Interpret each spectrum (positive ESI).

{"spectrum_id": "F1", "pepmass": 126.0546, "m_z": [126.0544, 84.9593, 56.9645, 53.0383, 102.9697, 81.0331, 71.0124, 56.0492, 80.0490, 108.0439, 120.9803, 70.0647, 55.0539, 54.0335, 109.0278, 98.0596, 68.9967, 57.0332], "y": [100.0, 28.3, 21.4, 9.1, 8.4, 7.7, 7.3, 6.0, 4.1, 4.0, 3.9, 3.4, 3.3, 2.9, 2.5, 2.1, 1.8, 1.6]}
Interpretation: Likely formula C6H7NO2 ([M+H]+, ion C6H8NO2+). It comes off at 12.4 min. Collision energy 35.

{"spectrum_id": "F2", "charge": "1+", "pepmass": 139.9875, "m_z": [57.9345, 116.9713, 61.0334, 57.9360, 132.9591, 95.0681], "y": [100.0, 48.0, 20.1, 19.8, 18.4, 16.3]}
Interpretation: Reads as inorganic or metal-containing ion. Confidence 0.65. It comes off at 12.5 min. Collision energy 35.

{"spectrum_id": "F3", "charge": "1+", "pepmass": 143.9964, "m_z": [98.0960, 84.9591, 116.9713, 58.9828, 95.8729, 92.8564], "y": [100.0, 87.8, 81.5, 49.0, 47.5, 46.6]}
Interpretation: Reads as inorganic or metal-containing ion. Confidence 0.65. It comes off at 12.5 min. Collision energy 35.

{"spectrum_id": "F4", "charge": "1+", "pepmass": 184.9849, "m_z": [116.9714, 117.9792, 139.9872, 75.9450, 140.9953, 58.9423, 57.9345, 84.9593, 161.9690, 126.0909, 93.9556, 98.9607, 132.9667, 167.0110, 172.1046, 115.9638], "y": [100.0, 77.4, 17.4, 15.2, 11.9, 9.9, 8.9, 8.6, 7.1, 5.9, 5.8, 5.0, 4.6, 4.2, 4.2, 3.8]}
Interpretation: Reads as inorganic or metal-containing ion. Confidence 0.80. It comes off at 12.5 min. Collision energy 35.

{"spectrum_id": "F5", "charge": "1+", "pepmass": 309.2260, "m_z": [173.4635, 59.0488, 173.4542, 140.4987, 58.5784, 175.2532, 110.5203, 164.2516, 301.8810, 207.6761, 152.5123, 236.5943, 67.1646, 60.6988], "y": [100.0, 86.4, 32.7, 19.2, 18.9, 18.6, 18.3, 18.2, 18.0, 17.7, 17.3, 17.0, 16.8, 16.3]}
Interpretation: Ion formula probably C15H33O6+. A better scan would help confirm this. Much of the strong signal is not assigned to this ion. It comes off at 12.5 min. Collision energy 35.

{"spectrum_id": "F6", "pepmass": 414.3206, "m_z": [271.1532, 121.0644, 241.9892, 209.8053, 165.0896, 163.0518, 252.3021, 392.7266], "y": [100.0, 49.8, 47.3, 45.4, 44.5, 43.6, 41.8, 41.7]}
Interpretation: Ion formula probably C23H44NO5+. A better scan would help confirm this. It comes off at 12.5 min. Collision energy 35.

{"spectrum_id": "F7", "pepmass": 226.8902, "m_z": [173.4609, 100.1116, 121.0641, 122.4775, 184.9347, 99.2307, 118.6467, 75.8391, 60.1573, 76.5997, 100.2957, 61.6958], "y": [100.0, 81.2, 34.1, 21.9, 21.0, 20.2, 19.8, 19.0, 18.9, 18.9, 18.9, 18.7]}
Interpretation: Reads as inorganic or metal-containing ion. A better scan would help confirm this. Confidence 0.78. The spectrum may be mixed. It comes off at 12.5 min. Collision energy 35.

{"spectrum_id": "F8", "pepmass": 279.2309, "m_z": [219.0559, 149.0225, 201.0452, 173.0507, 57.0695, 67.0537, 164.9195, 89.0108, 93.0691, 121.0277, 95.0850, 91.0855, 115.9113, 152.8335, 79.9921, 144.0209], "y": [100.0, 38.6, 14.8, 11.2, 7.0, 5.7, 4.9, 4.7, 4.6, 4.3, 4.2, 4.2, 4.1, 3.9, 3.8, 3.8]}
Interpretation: Ion formula C18H31O2+; adduct and structure open. A better scan would help confirm this. Much of the strong signal is not assigned to this ion. The spectrum may be mixed. It comes off at 12.5 min. Collision energy 35.

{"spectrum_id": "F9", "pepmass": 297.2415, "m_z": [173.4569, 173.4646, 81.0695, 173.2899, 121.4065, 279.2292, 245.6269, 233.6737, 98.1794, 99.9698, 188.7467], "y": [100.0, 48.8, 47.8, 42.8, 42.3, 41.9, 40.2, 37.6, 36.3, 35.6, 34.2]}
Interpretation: Likely formula C18H32O3 ([M+H]+, ion C18H33O3+). Much of the strong signal is not assigned to this ion. It comes off at 12.6 min. Collision energy 35.

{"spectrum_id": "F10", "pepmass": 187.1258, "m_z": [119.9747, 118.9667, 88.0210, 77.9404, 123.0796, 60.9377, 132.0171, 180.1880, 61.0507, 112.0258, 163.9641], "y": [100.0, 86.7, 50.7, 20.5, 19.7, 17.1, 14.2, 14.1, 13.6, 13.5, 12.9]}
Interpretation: Ion formula C9H19N2S+; adduct and structure open. A better scan would help confirm this. Much of the strong signal is not assigned to this ion. It comes off at 12.6 min. Collision energy 35.

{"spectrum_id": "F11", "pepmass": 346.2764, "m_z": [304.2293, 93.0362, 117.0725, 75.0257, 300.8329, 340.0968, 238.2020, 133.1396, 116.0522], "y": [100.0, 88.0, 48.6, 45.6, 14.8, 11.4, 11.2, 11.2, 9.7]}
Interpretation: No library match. Tentative formulas, best first: C19H40NO2S+ (72% of fragment height). Top candidate: [M+H]+ of C19H39NO2S. Assuming C19H40NO2S+: peaks explained: 304.2293 C16H34NO2S+, 117.0725 C6H13S+, 116.0522 C5H10NS+, 93.0362 C3H9OS+, 75.0257 C3H7S+. Mass differences fit C3H6 to 304.2293. It comes off at 12.6 min. Collision energy 35.

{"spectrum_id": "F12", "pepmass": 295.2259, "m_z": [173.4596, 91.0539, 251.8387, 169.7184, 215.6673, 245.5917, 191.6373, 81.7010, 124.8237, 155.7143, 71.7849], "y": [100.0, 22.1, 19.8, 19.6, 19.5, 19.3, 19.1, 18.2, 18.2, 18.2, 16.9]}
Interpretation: Ion formula probably C18H31O3+. A better scan would help confirm this. Much of the strong signal is not assigned to this ion. It comes off at 12.6 min. Collision energy 35.

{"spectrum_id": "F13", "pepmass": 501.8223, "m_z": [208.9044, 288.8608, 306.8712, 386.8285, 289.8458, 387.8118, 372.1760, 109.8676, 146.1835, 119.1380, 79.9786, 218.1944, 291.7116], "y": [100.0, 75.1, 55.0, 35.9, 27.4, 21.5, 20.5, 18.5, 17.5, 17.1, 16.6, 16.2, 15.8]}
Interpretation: Reads as inorganic or metal-containing ion. Confidence 0.80. It comes off at 12.6 min. Collision energy 35.

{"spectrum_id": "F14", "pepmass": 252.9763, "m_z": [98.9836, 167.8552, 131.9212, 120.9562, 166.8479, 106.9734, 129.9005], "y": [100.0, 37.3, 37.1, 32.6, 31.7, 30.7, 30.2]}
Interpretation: Reads as inorganic or metal-containing ion. Confidence 0.65. It comes off at 12.6 min. Collision energy 35.

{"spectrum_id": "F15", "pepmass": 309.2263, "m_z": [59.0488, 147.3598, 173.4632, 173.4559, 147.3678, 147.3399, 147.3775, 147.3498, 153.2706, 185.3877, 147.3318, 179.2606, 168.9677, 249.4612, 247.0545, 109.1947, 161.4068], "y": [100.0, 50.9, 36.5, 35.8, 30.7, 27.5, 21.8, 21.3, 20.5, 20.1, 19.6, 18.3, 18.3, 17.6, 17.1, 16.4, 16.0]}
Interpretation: [M+H]+ of C15H32O6; best candidate, uncertain: PPG (5), CC(O)COC(C)COC(C)COC(C)COC(C)CO. Much of the strong signal is not assigned to this ion. It comes off at 12.6 min. Collision energy 35.

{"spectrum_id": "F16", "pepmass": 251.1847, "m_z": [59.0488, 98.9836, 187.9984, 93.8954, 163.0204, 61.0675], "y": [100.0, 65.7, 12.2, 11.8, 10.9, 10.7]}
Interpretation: Ion formula C12H27O5+; adduct and structure open. A better scan would help confirm this. Much of the strong signal is not assigned to this ion. It comes off at 12.7 min. Collision energy 35.

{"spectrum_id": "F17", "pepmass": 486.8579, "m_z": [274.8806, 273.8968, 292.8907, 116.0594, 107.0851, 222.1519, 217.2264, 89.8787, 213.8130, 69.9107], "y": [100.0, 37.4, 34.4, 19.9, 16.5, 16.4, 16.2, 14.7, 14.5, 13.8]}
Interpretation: Reads as inorganic or metal-containing ion. Confidence 0.80. It comes off at 12.7 min. Collision energy 35.

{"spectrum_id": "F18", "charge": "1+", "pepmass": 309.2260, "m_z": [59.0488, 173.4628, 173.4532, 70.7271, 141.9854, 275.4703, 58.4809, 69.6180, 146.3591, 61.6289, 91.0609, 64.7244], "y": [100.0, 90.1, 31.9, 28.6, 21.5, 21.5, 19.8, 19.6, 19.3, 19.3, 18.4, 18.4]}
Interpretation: [M+H]+ of C15H32O6; best candidate, uncertain: PPG (5), CC(O)COC(C)COC(C)COC(C)COC(C)CO. Much of the strong signal is not assigned to this ion. It comes off at 12.7 min. Collision energy 35.

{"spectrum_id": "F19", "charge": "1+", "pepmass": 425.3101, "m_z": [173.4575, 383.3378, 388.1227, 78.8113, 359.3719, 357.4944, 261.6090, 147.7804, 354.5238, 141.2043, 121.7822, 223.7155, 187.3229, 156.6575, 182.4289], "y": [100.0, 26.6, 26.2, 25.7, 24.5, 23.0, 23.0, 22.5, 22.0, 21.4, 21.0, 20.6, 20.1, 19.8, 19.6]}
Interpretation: Ion formula probably C21H45O8+. A better scan would help confirm this. Much of the strong signal is not assigned to this ion. It comes off at 12.7 min. Collision energy 35.

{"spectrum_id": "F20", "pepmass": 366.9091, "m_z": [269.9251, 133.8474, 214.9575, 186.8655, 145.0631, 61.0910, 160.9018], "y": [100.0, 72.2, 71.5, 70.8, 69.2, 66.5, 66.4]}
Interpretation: Reads as inorganic or metal-containing ion. Confidence 0.65. The spectrum may be mixed. It comes off at 12.7 min. Collision energy 35.

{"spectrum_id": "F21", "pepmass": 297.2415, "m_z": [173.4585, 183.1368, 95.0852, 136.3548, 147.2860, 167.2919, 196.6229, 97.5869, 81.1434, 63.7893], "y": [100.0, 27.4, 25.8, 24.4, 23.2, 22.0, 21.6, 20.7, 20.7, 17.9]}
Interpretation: Ion formula C18H33O3+; adduct and structure open. A better scan would help confirm this. Much of the strong signal is not assigned to this ion. It comes off at 12.7 min. Collision energy 35.

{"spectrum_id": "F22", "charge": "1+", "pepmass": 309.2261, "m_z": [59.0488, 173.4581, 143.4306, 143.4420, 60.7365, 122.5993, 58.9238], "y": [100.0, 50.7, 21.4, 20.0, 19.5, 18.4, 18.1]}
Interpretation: Ion formula C15H33O6+; adduct and structure open. A better scan would help confirm this. Much of the strong signal is not assigned to this ion. It comes off at 12.7 min. Collision energy 35.

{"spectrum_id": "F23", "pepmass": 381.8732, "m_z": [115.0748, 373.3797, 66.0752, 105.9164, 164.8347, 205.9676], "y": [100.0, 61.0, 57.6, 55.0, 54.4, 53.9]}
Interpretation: Reads as inorganic or metal-containing ion. A better scan would help confirm this. Confidence 0.78. It comes off at 12.8 min. Collision energy 35.

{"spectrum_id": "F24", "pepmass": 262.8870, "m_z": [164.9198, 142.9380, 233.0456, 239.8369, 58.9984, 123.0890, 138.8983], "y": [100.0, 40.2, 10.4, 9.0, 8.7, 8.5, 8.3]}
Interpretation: Reads as inorganic or metal-containing ion. Confidence 0.65. It comes off at 12.8 min. Collision energy 35.

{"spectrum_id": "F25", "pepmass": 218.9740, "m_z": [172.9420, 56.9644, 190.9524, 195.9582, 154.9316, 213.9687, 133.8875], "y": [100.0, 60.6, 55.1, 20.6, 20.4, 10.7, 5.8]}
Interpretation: Reads as inorganic or metal-containing ion. Confidence 0.80. It comes off at 12.8 min. Collision energy 35.

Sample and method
Organism: Homo sapiens
MS platform: Obitrap ID-X Tribrid
This injection: material: tibial bone; time: 2-10 days (fresh, pre-placement); clinical group: deceased body donor; decomposition stage: Fresh; method: HILIC, positive ESI, metabolomics
Project: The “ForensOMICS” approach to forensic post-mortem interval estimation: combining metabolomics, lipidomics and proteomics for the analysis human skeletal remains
